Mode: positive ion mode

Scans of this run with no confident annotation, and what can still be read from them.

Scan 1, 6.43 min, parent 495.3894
strong (>30%): 89.0578 133.0850 [C6H13O3+] 177.1119 [C8H17O4+] 327.2014 [C14H31O8+ loss of C12H24] 495.3893 [C26H55O8+ precursor]
medium (5-30%): 85.0993 99.1147 113.1306 117.0890 134.0881 169.1948 [C12H25+] 213.2217 [C14H29O+] 221.1385 [C10H21O5+] 257.2466 [C16H33O2+] 301.2743 [C18H37O3+ loss of C8H18O5] 328.2042
weak (<5%): 239.1478 [C10H23O6+] 265.1648 [C12H25O6+] 283.1747 [C12H27O7+] 302.2787
Likely formula C26H54O8 ([M+H]+, ion C26H55O8+). Likely class: Organooxygen compounds.
Candidates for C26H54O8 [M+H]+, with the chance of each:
- Dodecylheptaglycol, CCCCCCCCCCCCOCCOCCOCCOCCOCCOCCOCCO (48%)
- other (52%)

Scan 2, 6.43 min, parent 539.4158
strong (>30%): 89.0579 133.0850 [C6H13O3+] 177.1115 [C8H17O4+] 257.2479 [C16H33O2+] 371.2278 [C16H35O9+ loss of C12H24] 539.4154 [C28H59O9+ precursor]
medium (5-30%): 85.0987 99.1152 113.1303 117.0893 131.0690 134.0882 169.1946 [C12H25+] 213.2214 [C14H29O+] 221.1378 [C10H21O5+] 258.2519 265.1637 [C12H25O6+] 301.2730 [C18H37O3+] 327.2003 [C14H31O8+] 372.2316 451.3623 [C24H51O7+ loss of C4H8O2] 495.3922
weak (<5%): 97.0997 178.1148 283.1749 [C12H27O7+]
[M+H]+ of C28H58O9; a weak lead is Octaethylene glycol monododecyl ether, CCCCCCCCCCCCOCCOCCOCCOCCOCCOCCOCCOCCO or something close to it. Likely class: Organooxygen compounds.
Candidates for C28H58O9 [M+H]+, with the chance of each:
- Octaethylene glycol monododecyl ether, CCCCCCCCCCCCOCCOCCOCCOCCOCCOCCOCCOCCO (51%)
- other (49%)

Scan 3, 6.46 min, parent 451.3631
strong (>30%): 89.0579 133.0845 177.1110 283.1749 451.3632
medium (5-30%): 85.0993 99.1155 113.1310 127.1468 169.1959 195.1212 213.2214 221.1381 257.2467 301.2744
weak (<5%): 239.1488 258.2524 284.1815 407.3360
Composition C24H51O7+; not identified further. A better scan would help confirm this.

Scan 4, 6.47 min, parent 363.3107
strong (>30%): 89.0579 133.0851 195.1227 [C8H19O5+ loss of C12H24] 363.3104 [C20H43O5+ precursor]
medium (5-30%): 85.0988 99.1152 107.0687 113.1309 151.0961 [C6H15O4+] 169.1950 [C12H25+ loss of C8H18O5] 177.1119 196.1264 257.2477 [C16H33O2+ loss of C4H10O3]
weak (<5%): 134.0877 213.2213 [C14H29O+ loss of C6H14O4]
[M+H]+ of C20H42O5; a weak lead is 3,6,9,12-Tetraoxatetracosan-1-ol, CCCCCCCCCCCCOCCOCCOCCOCCO or something close to it. Likely class: Organooxygen compounds.
Candidates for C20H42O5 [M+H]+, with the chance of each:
- 3,6,9,12-Tetraoxatetracosan-1-ol, CCCCCCCCCCCCOCCOCCOCCOCCO (41%)
- other (59%)

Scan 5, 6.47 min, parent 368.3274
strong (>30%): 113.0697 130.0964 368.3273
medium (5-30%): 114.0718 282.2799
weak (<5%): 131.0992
Ion formula probably C21H42N3O2+. Another ion of the same compound would help confirm this.

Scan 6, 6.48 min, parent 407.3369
strong (>30%): 89.0580 133.0849 177.1120 239.1488 [C10H23O6+ loss of C12H24] 407.3354 [C22H47O6+ precursor]
medium (5-30%): 85.0986 99.1154 127.1473 [C9H19+] 151.0951 169.1961 195.1210 213.2184 221.1366 257.2502 301.2748
weak (<5%): 87.0399
Composition C22H47O6+; not identified further. A better scan would help confirm this.

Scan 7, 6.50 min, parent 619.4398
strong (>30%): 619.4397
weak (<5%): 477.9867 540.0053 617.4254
Ion formula probably C31H64NaO10+. Another ion of the same compound would help confirm this.

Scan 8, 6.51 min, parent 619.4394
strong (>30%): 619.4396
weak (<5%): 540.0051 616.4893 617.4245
Ion formula probably C31H64NaO10+. Another ion of the same compound would help confirm this.

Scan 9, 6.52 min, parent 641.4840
strong (>30%): 89.0580 133.0849 [C6H13O3+] 177.1117 [C8H17O4+] 459.2804 [C20H43O11+ loss of C13H26] 641.4841 [C33H69O11+ precursor]
medium (5-30%): 85.0997 99.1149 113.1314 [C8H17+] 117.0907 [C6H13O2+] 183.2104 [C13H27+] 221.1388 [C10H21O5+] 265.1643 [C12H25O6+] 271.2631 [C17H35O2+] 315.2893 [C19H39O3+] 460.2849
weak (<5%): 87.0433 [C4H7O2+] 127.1467 131.0701 [C6H11O3+] 134.0892 141.1618 175.0943 178.1187 227.2355 [C15H31O+] 283.1729 309.1880 316.2941 327.2041 353.2146 362.2298 371.2260 [C16H35O9+] 397.2451 415.2557 441.2698 [C20H41O10+] 597.4547 [C31H65O10+ loss of C2H4O]
[M+H]+ of C33H68O11; a weak lead is C13-Alcohol-10-ethoxylate, CCCCCCCCCCCCCOCCOCCOCCOCCOCCOCCOCCOCCOCCOCCO or something close to it. Likely class: Organooxygen compounds.
Candidates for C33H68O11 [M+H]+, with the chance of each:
- C13-Alcohol-10-ethoxylate, CCCCCCCCCCCCCOCCOCCOCCOCCOCCOCCOCCOCCOCCOCCO (34%)
- CC(C)CCCCCCCCCCOCCOCCOCCOCCOCCOCCOCCOCCOCCOCCO (3%)
- other (63%)

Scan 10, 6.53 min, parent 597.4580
strong (>30%): 89.0577 133.0846 177.1120 [C8H17O4+] 415.2522 [C18H39O10+ loss of C13H26] 597.4560 [C31H65O10+ precursor]
medium (5-30%): 85.0994 99.1159 [C7H15+] 113.1311 117.0902 [C6H13O2+] 127.1475 [C9H19+] 134.0896 183.2107 [C13H27+] 221.1385 [C10H21O5+] 265.1638 [C12H25O6+] 271.2629 [C17H35O2+] 309.1895 [C14H29O7+] 315.2894 [C19H39O3+] 371.2271 [C16H35O9+] 416.2560 553.4374
weak (<5%): 87.0424 90.0615 184.2166 227.2373 [C15H31O+] 272.2651 316.2931 509.4047 [C27H57O8+ loss of C4H8O2]
Likely formula C31H64O10 ([M+H]+, ion C31H65O10+). Likely class: Organooxygen compounds.
Candidates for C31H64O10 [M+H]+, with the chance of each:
- CCCCCCCCCCCCCOCCOCCOCCOCCOCCOCCOCCOCCOCCO (35%)
- CCCCCCCCCCC(C)COCCOCCOCCOCCOCCOCCOCCOCCOCCO (4%)
- CC(C)CCCCCCCCCCOCCOCCOCCOCCOCCOCCOCCOCCOCCO (4%)
- CCCCCCCC(CCCCC)OCCOCCOCCOCCOCCOCCOCCOCCOCCO (3%)
- other (54%)

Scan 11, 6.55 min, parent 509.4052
strong (>30%): 89.0577 133.0848 177.1115 327.2007 [C14H31O8+ loss of C13H26] 509.4049 [C27H57O8+ precursor]
medium (5-30%): 85.0993 99.1150 113.0700 113.1301 127.1473 [C9H19+] 130.0966 134.0871 158.0921 183.2104 [C13H27+] 221.1393 227.2391 237.1582 239.1496 [C10H23O6+] 265.1623 271.2630 [C17H35O2+] 283.1758 [C12H27O7+] 315.2911 328.2059
weak (<5%): 254.1863 465.3738
Ion formula probably C27H57O8+. A better scan would help confirm this.

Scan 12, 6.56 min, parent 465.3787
strong (>30%): 89.0574 133.0849 177.1115 283.1751 [C12H27O7+ loss of C13H26] 465.3784 [C25H53O7+ precursor]
medium (5-30%): 85.0990 99.1144 113.1311 127.1468 183.2099 [C13H27+] 195.1214 [C8H19O5+] 239.1490 [C10H23O6+] 271.2628 [C17H35O2+ loss of C8H18O5] 284.1790 315.2922
weak (<5%): 134.0888 221.1390 227.2383
Ion formula probably C25H53O7+. A better scan would help confirm this.
Candidates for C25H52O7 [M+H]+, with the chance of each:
- CCCCCCCCCCCCCOCCOCCOCCOCCOCCOCCO (15%)
- CCCCCCCC(CCCCC)OCCOCCOCCOCCOCCOCCO (3%)
- CCCCCCCCC(CCCC)OCCOCCOCCOCCOCCOCCO (3%)
- other (79%)

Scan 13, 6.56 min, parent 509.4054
strong (>30%): 89.0580 133.0847 177.1118 327.2010 [C14H31O8+ loss of C13H26] 509.4053 [C27H57O8+ precursor]
medium (5-30%): 85.0991 90.0622 99.1151 113.0701 113.1307 127.1465 130.0971 158.0921 178.1164 183.2103 [C13H27+] 221.1378 237.1582 239.1461 254.1867 271.2617 [C17H35O2+] 283.1778 315.2891 [C19H39O3+ loss of C8H18O5] 328.2044
weak (<5%): 134.0872 227.2391 265.1656 282.2797
Ion formula probably C27H57O8+. A better scan would help confirm this.

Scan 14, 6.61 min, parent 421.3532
strong (>30%): 89.0573 133.0849 239.1487 [C10H23O6+ loss of C13H26] 421.3513 [C23H49O6+ precursor]
medium (5-30%): 85.0993 99.1152 151.0954 [C6H15O4+] 177.1118 183.2083 195.1239 221.1371 240.1521
weak (<5%): 113.1302 127.1466
Likely formula C23H48O6 ([M+H]+, ion C23H49O6+). A better scan would help confirm this.
Candidates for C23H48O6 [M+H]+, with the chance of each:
- 2-[2-[2-[2-(2-tridecoxyethoxy)ethoxy]ethoxy]ethoxy]ethanol, CCCCCCCCCCCCCOCCOCCOCCOCCOCCO (34%)
- CCCCCCCOCCOCCOCCOCCOCCOCCCCCC (3%)
- CCCCCCCCOCCOCCOCCOCCOCCOCCCCC (3%)
- CCCCCCCCC(CCCC)OCCOCCOCCOCCOCCO (3%)
- other (57%)

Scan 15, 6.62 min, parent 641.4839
strong (>30%): 89.0573 133.0851 [C6H13O3+] 177.1128 459.2790 [C20H43O11+ loss of C13H26] 641.4843 [C33H69O11+ precursor]
medium (5-30%): 85.0986 99.1138 178.1152 183.2104 [C13H27+] 221.1383 [C10H21O5+] 227.2370 [C15H31O+] 265.1640 [C12H25O6+] 271.2613 309.1879 315.2891 [C19H39O3+] 353.2173 [C16H33O8+] 460.2815
weak (<5%): 87.0418 113.1307 117.0898 127.1487 [C9H19+] 134.0884 135.0987 141.1629 [C10H21+] 184.2155 272.2659 283.1797 316.2916 327.2019 [C14H31O8+] 371.2263 [C16H35O9+] 415.2528 [C18H39O10+] 461.2831 509.4015 [C27H57O8+ loss of C6H12O3] 553.4304 [C29H61O9+ loss of C4H8O2] 597.4645 607.3490
[M+H]+ of C33H68O11; a weak lead is C13-Alcohol-10-ethoxylate, CCCCCCCCCCCCCOCCOCCOCCOCCOCCOCCOCCOCCOCCOCCO or something close to it. Likely class: Organooxygen compounds.
Candidates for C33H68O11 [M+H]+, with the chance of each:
- C13-Alcohol-10-ethoxylate, CCCCCCCCCCCCCOCCOCCOCCOCCOCCOCCOCCOCCOCCOCCO (34%)
- CC(C)CCCCCCCCCCOCCOCCOCCOCCOCCOCCOCCOCCOCCOCCO (3%)
- other (63%)

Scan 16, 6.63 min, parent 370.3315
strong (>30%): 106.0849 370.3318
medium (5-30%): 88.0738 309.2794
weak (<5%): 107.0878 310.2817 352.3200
Composition C22H44NO3+; not identified further. A better scan would help confirm this.
